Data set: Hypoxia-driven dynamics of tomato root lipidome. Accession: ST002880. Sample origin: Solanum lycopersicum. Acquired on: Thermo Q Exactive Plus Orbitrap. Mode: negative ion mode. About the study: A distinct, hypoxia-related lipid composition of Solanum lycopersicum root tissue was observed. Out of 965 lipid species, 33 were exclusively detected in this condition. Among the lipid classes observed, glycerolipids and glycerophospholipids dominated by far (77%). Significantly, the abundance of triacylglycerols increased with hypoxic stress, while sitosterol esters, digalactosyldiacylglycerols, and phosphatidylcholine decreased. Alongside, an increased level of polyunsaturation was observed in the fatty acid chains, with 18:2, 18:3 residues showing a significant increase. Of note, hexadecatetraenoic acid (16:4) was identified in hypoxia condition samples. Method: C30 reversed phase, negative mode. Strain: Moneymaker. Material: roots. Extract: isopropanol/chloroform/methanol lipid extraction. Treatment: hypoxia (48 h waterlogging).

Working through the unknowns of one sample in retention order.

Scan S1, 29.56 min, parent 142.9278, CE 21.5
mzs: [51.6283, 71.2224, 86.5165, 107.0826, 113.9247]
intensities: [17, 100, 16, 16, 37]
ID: Reads as inorganic or metal-containing ion. A better scan would help confirm this. (p = 0.78) The spectrum may be mixed.

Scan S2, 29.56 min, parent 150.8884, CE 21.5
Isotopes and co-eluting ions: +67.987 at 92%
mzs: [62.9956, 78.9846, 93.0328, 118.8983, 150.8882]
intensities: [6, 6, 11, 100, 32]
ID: Reads as inorganic or metal-containing ion. A better scan would help confirm this. (p = 0.78)

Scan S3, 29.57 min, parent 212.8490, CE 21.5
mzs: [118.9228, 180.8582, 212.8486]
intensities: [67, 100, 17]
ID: Reads as inorganic or metal-containing ion. (p = 0.80) The spectrum may be mixed.
